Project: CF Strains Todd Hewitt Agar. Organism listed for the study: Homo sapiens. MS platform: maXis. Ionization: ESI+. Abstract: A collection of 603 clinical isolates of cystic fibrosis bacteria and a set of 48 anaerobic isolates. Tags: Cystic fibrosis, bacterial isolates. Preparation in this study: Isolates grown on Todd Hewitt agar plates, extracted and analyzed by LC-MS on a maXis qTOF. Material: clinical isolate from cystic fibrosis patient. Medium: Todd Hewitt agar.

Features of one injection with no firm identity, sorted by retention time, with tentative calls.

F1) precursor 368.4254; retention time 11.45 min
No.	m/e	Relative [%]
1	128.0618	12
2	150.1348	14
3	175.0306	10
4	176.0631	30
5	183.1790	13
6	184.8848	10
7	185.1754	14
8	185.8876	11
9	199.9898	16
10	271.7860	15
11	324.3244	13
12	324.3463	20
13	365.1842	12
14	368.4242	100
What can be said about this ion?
Ion formula probably C25H54N+. Much of the strong signal is not assigned to this ion.

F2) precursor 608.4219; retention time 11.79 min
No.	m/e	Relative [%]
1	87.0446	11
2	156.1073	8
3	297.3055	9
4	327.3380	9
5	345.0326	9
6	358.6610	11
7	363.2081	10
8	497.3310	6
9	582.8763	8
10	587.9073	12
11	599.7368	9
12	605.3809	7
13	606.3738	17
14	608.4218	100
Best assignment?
Ion formula probably C38H55N3NaO2+. Another ion of the same compound would help confirm this.

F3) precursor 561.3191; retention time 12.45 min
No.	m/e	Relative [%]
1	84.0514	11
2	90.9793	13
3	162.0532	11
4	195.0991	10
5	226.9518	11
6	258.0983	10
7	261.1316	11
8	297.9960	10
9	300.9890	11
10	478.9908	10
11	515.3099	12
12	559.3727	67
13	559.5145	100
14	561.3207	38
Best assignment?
Mass differences fit CH2O2 to 515.3099. No formula scored well. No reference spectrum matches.

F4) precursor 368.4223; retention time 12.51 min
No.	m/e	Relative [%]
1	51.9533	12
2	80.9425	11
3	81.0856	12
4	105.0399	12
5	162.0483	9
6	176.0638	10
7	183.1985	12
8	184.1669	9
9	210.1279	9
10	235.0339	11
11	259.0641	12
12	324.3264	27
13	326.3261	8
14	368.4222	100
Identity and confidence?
Ion formula probably C25H54N+. A better scan would help confirm this.

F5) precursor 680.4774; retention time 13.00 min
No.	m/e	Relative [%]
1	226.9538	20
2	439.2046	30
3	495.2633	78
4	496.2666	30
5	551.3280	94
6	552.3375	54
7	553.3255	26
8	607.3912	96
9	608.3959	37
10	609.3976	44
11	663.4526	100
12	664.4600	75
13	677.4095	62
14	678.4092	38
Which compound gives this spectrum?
Ion formula probably C42H67NO4P+.
Assigned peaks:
  439.2046: C26H32O4P+
  495.2633: C30H40O4P+
  551.3280: C34H48O4P+
  607.3912: C38H56O4P+ loss of C4H11N
  663.4526: C42H64O4P+ loss of NH3

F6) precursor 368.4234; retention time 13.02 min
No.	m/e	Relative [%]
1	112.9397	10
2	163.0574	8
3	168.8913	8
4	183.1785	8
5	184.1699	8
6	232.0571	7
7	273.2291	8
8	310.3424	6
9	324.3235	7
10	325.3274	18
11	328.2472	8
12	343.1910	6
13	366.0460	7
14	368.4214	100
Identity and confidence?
Ion formula probably C25H54N+. A better scan would help confirm this.

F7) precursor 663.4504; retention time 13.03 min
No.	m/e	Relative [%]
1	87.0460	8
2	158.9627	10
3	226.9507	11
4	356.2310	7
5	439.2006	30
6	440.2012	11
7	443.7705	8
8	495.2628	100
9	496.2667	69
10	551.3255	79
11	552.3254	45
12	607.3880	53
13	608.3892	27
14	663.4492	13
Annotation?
Likely Tris(2,4-di-tert-butylphenyl)phosphate, CC(C)(C)c1ccc(OP(=O)(Oc2ccc(C(C)(C)C)cc2C(C)(C)C)Oc2ccc(C(C)(C)C)cc2C(C)(C)C)c(C(C)(C)C)c1 or a close isomer (C42H63O4P, [M+H]+). Likely class: Organic phosphoric acids and derivatives.
Candidates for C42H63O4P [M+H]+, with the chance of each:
  Tris(2,4-di-tert-butylphenyl)phosphate, CC(C)(C)c1ccc(OP(=O)(Oc2ccc(C(C)(C)C)cc2C(C)(C)C)Oc2ccc(C(C)(C)C)cc2C(C)(C)C)c(C(C)(C)C)c1 (0.40)
  something else (0.60)
Assigned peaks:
  439.2006: C26H32O4P+
  495.2628: C30H40O4P+
  551.3255: C34H48O4P+
  607.3880: C38H56O4P+ loss of C4H8
  663.4492: precursor

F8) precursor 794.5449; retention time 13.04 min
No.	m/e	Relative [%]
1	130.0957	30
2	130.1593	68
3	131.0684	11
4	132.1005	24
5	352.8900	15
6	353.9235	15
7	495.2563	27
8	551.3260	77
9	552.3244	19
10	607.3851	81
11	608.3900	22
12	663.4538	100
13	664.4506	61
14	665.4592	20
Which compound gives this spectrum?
Low-mass fragments fit 130.1593 C8H20N+, 130.0957 C5H12N3O+. No formula scored well. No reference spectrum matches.

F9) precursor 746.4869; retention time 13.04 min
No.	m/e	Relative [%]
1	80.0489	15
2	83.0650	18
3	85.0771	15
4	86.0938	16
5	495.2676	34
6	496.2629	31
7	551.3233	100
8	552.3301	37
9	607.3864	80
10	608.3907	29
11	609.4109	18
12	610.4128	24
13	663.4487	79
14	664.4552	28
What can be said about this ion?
Low-mass fragments fit 85.0771 C4H9N2+, 80.0489 C5H6N+. No formula scored well. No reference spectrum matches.

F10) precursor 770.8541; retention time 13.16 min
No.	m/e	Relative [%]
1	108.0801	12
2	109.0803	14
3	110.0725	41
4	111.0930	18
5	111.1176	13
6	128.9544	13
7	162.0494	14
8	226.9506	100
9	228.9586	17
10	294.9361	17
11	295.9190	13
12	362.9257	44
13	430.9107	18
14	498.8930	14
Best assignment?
Reads as salt cluster ion (C11H7O18F6Na10+). A better scan would help confirm this.
